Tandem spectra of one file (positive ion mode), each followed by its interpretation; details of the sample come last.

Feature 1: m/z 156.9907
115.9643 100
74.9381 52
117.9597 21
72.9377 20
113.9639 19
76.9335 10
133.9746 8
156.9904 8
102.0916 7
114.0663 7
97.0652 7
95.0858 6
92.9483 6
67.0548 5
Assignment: Likely inorganic or metal-containing ion. A better scan would help confirm this. (p = 0.78). Eluted at 172 s.

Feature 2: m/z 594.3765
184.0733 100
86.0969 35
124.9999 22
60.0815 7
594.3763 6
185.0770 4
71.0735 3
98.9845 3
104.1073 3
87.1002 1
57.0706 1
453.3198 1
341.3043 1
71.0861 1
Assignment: Probably PC 21:1;O, C29H57NO9P, as [M]+. (p = 0.85). Eluted at 174 s.
Annotated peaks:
- 594.3763: precursor
- 184.0733: C5H15NO4P+
- 124.9999: C2H6O4P+
- 86.0969: C5H12N+
- 60.0815: C3H10N+

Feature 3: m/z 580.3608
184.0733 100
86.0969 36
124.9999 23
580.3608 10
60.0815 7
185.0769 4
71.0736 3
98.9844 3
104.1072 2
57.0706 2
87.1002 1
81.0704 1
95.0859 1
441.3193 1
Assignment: Ion C28H55NO9P+, likely [M+H]+ of C28H54NO9P; structure open. (p = 0.80). Eluted at 176 s.
Annotated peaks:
- 580.3608: precursor
- 184.0733: C5H15NO4P+
- 124.9999: C2H6O4P+
- 86.0969: C5H12N+
- 60.0815: C3H10N+

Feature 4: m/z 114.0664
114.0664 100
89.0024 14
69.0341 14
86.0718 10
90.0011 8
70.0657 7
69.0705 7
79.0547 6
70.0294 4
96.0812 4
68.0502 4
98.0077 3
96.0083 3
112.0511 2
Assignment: Ion C4H8N3O+, likely [M+H]+ of C4H7N3O; structure open. Eluted at 177 s.

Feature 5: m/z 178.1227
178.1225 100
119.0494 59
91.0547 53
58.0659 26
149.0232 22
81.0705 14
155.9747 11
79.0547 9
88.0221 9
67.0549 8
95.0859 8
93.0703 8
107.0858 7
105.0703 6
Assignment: Ion C11H16NO+, likely [M]+ of C11H16NO; structure open. (p = 0.82). Eluted at 179 s.
Ranked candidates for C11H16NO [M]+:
- (2-formylphenyl)methyl-trimethylazanium, C[N+](C)(C)Cc1ccccc1C=O (0.24)
- trimethyl(phenacyl)azanium, C[N+](C)(C)CC(=O)c1ccccc1 (0.10)
- other (0.66)
Annotated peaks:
- 178.1225: precursor
- 119.0494: C8H7O+ loss of C3H9N
- 107.0858: C8H11+ loss of C3H5NO
- 105.0703: C8H9+ loss of C3H7NO
- 95.0859: C7H11+ loss of C4H5NO
- 93.0703: C7H9+ loss of C4H7NO
- 91.0547: C7H7+ loss of C4H9NO
- 81.0705: C6H9+ loss of C5H7NO
- 79.0547: C6H7+ loss of C5H9NO
- 67.0549: C5H7+ loss of C6H9NO
- 58.0659: C3H8N+ loss of C8H8O

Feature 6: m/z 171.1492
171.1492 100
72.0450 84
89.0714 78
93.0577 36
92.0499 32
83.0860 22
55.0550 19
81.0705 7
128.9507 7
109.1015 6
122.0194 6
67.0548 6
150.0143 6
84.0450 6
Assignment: Ion C9H19N2O+, likely [M+H]+ of C9H18N2O; structure open. (p = 0.88). Eluted at 180 s.
Ranked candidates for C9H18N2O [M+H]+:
- 3-Cyclohexyl-1,1-dimethylurea, CN(C)C(=O)NC1CCCCC1 (0.35)
- other (0.65)
Annotated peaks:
- 171.1492: precursor
- 109.1015: C8H13+ loss of CH6N2O
- 93.0577: C6H7N+•
- 92.0499: C6H6N+ loss of C3H13NO
- 89.0714: C3H9N2O+ loss of C6H10
- 84.0450: C4H6NO+ loss of C5H13N
- 83.0860: C6H11+ loss of C3H8N2O
- 81.0705: C6H9+ loss of C3H10N2O
- 72.0450: C3H6NO+ loss of C6H13N
- 67.0548: C5H7+ loss of C4H12N2O
- 55.0550: C4H7+ loss of C5H12N2O

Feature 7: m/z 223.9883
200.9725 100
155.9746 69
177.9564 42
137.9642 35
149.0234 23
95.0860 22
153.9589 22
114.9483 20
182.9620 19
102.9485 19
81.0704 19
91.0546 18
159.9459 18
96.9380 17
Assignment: Likely inorganic or metal-containing ion. A better scan would help confirm this. (p = 0.78). Eluted at 180 s.

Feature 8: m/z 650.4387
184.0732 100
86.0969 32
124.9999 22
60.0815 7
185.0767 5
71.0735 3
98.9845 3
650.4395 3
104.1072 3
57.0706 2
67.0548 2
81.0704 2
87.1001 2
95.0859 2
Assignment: Probably PC 25:1;O, C33H65NO9P, as [M]+. (p = 0.70). Eluted at 180 s.
Annotated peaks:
- 650.4395: precursor
- 184.0732: C5H15NO4P+
- 124.9999: C2H6O4P+
- 86.0969: C5H12N+
- 60.0815: C3H10N+

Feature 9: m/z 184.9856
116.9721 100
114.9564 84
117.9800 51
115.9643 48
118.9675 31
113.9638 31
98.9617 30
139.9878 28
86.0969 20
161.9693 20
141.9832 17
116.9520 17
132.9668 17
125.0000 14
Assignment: Likely inorganic or metal-containing ion. (p = 0.80). Eluted at 181 s.

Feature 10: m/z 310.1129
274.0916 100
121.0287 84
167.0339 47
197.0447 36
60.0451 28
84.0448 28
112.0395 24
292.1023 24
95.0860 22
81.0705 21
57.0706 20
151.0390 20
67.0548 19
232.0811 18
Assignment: [M+H]+ of C11H19NO9; probably N-acetylneuraminate, CC(=O)NC1C(O)CC(O)(C(=O)O)OC1C(O)C(O)CO or a near isomer. Class: Organooxygen compounds. (p = 0.74). Eluted at 182 s.
Ranked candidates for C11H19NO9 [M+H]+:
- N-acetylneuraminate, CC(=O)NC1C(O)CC(O)(C(=O)O)OC1C(O)C(O)CO (0.33)
- Aceneuramic acid, CC(=O)NC(C(O)CC(=O)C(=O)O)C(O)C(O)C(O)CO (0.06)
- other (0.61)
Annotated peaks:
- 292.1023: C11H18NO8+ loss of H2O
- 274.0916: C11H16NO7+ loss of 2 H2O
- 232.0811: C9H14NO6+ loss of C2H6O3
- 197.0447: C9H9O5+ loss of C2H11NO4
- 167.0339: C8H7O4+ loss of C3H13NO5
- 151.0390: C8H7O3+ loss of C3H13NO6
- 121.0287: C7H5O2+ loss of C4H15NO7
- 112.0395: C5H6NO2+ loss of C6H14O7
- 95.0860: C7H11+
- 84.0448: C4H6NO+
- 81.0705: C6H9+
- 67.0548: C5H7+
- 60.0451: C2H6NO+
- 57.0706: C4H9+

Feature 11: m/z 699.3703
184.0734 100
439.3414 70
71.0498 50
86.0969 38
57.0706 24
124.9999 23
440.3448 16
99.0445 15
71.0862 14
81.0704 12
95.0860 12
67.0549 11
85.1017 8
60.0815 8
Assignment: Fragments with one fitting formula: 99.0445 C5H7O2+, 95.0860 C7H11+, 86.0969 C5H12N+, 85.1017 C6H13+, 81.0704 C6H9+, 71.0862 C5H11+, 71.0498 C4H7O+, 67.0549 C5H7+, 60.0815 C3H10N+, 57.0706 C4H9+. Eluted at 183 s.

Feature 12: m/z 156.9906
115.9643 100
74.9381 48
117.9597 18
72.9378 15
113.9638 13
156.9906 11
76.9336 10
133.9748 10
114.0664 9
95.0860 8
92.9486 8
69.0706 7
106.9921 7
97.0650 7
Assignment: Likely inorganic or metal-containing ion. A better scan would help confirm this. (p = 0.78). Eluted at 183 s.

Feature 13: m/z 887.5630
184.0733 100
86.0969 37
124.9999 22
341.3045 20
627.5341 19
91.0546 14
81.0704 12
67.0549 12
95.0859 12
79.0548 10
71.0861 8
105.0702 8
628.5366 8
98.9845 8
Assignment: Fragments with one fitting formula: 105.0702 C8H9+, 95.0859 C7H11+, 91.0546 C7H7+, 86.0969 C5H12N+, 81.0704 C6H9+, 79.0548 C6H7+, 71.0861 C5H11+, 67.0549 C5H7+. Eluted at 184 s.

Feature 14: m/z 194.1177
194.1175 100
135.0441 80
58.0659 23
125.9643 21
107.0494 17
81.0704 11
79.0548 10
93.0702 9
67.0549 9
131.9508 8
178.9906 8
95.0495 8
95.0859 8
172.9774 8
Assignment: Ion C11H16NO2+, likely [M+H]+ of C11H15NO2; structure open. (p = 0.81). Eluted at 184 s.
Annotated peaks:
- 194.1175: precursor
- 135.0441: C8H7O2+ loss of C3H9N
- 107.0494: C7H7O+ loss of C4H9NO
- 95.0859: C7H11+ loss of C4H5NO2
- 95.0495: C6H7O+ loss of C5H9NO
- 93.0702: C7H9+ loss of C4H7NO2
- 81.0704: C6H9+ loss of C5H7NO2
- 79.0548: C6H7+ loss of C5H9NO2
- 67.0549: C5H7+ loss of C6H9NO2
- 58.0659: C3H8N+ loss of C8H8O2

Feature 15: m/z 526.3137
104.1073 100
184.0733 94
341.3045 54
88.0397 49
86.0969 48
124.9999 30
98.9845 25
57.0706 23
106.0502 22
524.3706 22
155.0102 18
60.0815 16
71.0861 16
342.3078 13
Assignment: A weak lead: LPS 18:0, C24H48NO9P, [M+H]+. (p = 0.89). Eluted at 185 s.
Annotated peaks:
- 341.3045: C21H41O3+ loss of C3H8NO6P
- 184.0733: C5H15NO4P+
- 155.0102: C3H8O5P+
- 124.9999: C2H6O4P+
- 106.0502: C3H8NO3+
- 104.1073: C5H14NO+
- 98.9845: H4O4P+
- 88.0397: C3H6NO2+
- 86.0969: C5H12N+
- 71.0861: C5H11+
- 60.0815: C3H10N+
- 57.0706: C4H9+

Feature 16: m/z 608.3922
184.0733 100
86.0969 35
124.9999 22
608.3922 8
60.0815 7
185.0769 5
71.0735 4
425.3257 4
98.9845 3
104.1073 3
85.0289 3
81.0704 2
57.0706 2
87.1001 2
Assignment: A weak lead: PC 22:1;O, C30H58NO9P, [M+H]+. (p = 0.72). Eluted at 186 s.
Annotated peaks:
- 608.3922: precursor
- 184.0733: C5H15NO4P+
- 124.9999: C2H6O4P+
- 86.0969: C5H12N+
- 60.0815: C3H10N+

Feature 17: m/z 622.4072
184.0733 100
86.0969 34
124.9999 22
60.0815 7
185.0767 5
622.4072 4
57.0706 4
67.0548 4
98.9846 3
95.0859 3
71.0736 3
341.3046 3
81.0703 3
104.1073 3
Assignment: Probably PC 23:1;O, C31H60NO9P, as [M+H]+. (p = 0.80). Eluted at 187 s.
Annotated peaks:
- 622.4072: precursor
- 184.0733: C5H15NO4P+
- 124.9999: C2H6O4P+
- 86.0969: C5H12N+
- 60.0815: C3H10N+

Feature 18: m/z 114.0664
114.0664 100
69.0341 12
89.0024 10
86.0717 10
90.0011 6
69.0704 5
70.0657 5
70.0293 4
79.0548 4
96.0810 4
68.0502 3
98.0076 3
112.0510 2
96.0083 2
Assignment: Ion C4H8N3O+, likely [M+H]+ of C4H7N3O; structure open. Eluted at 187 s.

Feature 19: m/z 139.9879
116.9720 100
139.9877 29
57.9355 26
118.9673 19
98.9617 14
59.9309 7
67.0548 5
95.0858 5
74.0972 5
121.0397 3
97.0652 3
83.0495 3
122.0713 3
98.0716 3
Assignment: Likely inorganic or metal-containing ion. (p = 0.80). Eluted at 189 s.

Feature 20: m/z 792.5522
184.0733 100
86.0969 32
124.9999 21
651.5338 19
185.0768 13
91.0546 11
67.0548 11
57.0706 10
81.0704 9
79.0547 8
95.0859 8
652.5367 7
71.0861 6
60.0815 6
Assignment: Tentative composition C45H79NO8P+. Class: Glycerophospholipids. (p = 0.85). Eluted at 189 s.
Annotated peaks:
- 184.0733: C5H15NO4P+
- 124.9999: C2H6O4P+
- 95.0859: C7H11+
- 91.0546: C7H7+
- 86.0969: C5H12N+
- 81.0704: C6H9+
- 79.0547: C6H7+
- 71.0861: C5H11+
- 67.0548: C5H7+
- 60.0815: C3H10N+
- 57.0706: C4H9+

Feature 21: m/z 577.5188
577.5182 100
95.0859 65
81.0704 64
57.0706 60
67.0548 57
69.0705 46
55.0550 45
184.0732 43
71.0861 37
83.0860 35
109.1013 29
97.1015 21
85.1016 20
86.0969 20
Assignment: Fragments with one fitting formula: 109.1013 C8H13+, 97.1015 C7H13+, 95.0859 C7H11+, 86.0969 C5H12N+, 85.1016 C6H13+, 83.0860 C6H11+, 81.0704 C6H9+, 71.0861 C5H11+, 69.0705 C5H9+, 67.0548 C5H7+, 57.0706 C4H9+, 55.0550 C4H7+. Eluted at 189 s.

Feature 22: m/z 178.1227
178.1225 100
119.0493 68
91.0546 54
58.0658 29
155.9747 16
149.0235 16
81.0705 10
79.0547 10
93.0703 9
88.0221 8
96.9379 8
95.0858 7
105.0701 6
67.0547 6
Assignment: [M]+ of C11H16NO; best candidate, uncertain: (2-formylphenyl)methyl-trimethylazanium, C[N+](C)(C)Cc1ccccc1C=O. (p = 0.67). Eluted at 190 s.
Ranked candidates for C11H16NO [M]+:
- (2-formylphenyl)methyl-trimethylazanium, C[N+](C)(C)Cc1ccccc1C=O (0.67)
- (4-formylphenyl)methyl-trimethylazanium, C[N+](C)(C)Cc1ccc(C=O)cc1 (0.06)
- trimethyl(phenacyl)azanium, C[N+](C)(C)CC(=O)c1ccccc1 (0.04)
- (3-formylphenyl)methyl-trimethylazanium, C[N+](C)(C)Cc1cccc(C=O)c1 (0.04)
- other (0.19)
Annotated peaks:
- 178.1225: precursor
- 119.0493: C8H7O+ loss of C3H9N
- 105.0701: C8H9+ loss of C3H7NO
- 95.0858: C7H11+ loss of C4H5NO
- 93.0703: C7H9+ loss of C4H7NO
- 91.0546: C7H7+ loss of C4H9NO
- 81.0705: C6H9+ loss of C5H7NO
- 79.0547: C6H7+ loss of C5H9NO
- 67.0547: C5H7+ loss of C6H9NO
- 58.0658: C3H8N+ loss of C8H8O

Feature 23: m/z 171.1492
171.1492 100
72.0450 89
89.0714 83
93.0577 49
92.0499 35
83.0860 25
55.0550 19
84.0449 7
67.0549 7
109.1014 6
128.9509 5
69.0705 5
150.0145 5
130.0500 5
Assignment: Ion C9H19N2O+, likely [M+H]+ of C9H18N2O; structure open. (p = 0.88). Eluted at 191 s.
Ranked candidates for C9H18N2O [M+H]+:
- 3-Cyclohexyl-1,1-dimethylurea, CN(C)C(=O)NC1CCCCC1 (0.35)
- other (0.65)
Annotated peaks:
- 171.1492: precursor
- 109.1014: C8H13+ loss of CH6N2O
- 93.0577: C6H7N+•
- 92.0499: C6H6N+ loss of C3H13NO
- 89.0714: C3H9N2O+ loss of C6H10
- 84.0449: C4H6NO+ loss of C5H13N
- 83.0860: C6H11+ loss of C3H8N2O
- 72.0450: C3H6NO+ loss of C6H13N
- 69.0705: C5H9+ loss of C4H10N2O
- 67.0549: C5H7+ loss of C4H12N2O
- 55.0550: C4H7+ loss of C5H12N2O

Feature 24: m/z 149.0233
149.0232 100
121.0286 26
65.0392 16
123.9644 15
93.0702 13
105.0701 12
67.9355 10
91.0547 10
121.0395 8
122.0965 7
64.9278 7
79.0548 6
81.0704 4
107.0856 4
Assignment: The ion is C8H5O3+. Eluted at 192 s.

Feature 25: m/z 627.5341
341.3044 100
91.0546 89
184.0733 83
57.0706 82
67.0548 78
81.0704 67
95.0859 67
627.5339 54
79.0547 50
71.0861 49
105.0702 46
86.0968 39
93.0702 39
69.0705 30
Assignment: Fragments with one fitting formula: 105.0702 C8H9+, 95.0859 C7H11+, 93.0702 C7H9+, 91.0546 C7H7+, 86.0968 C5H12N+, 81.0704 C6H9+, 79.0547 C6H7+, 71.0861 C5H11+, 69.0705 C5H9+, 67.0548 C5H7+, 57.0706 C4H9+. Commonly read as 91.0546 (benzyl or tropylium), though other structures fit. Eluted at 192 s.

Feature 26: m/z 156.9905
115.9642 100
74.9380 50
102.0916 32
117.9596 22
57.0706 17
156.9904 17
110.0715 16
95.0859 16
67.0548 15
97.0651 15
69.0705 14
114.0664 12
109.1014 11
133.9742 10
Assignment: Likely inorganic or metal-containing ion. A better scan would help confirm this. (p = 0.78). Eluted at 194 s.

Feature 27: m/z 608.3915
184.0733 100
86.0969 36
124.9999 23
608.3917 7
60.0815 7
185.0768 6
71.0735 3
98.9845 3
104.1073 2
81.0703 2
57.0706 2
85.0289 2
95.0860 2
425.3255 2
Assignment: A weak lead: PC 22:1;O, C30H58NO9P, [M+H]+. (p = 0.72). Eluted at 197 s.
Annotated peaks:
- 608.3917: precursor
- 184.0733: C5H15NO4P+
- 124.9999: C2H6O4P+
- 86.0969: C5H12N+
- 60.0815: C3H10N+

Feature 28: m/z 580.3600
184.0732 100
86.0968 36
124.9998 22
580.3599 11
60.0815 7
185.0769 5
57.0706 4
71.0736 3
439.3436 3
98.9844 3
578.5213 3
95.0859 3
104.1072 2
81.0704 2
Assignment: Ion C28H55NO9P+, likely [M+H]+ of C28H54NO9P; structure open. (p = 0.81). Eluted at 198 s.
Annotated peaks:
- 580.3599: precursor
- 184.0732: C5H15NO4P+
- 124.9998: C2H6O4P+
- 86.0968: C5H12N+
- 60.0815: C3H10N+

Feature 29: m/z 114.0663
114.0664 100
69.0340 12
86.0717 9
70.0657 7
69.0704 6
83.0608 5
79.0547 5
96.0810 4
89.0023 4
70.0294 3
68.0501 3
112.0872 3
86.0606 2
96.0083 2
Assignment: Ion C4H8N3O+, likely [M+H]+ of C4H7N3O; structure open. Eluted at 198 s.

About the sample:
Instrument: Q Exactive
Method: C8 column, positive mode, Q Exactive
Run type: blank
Project: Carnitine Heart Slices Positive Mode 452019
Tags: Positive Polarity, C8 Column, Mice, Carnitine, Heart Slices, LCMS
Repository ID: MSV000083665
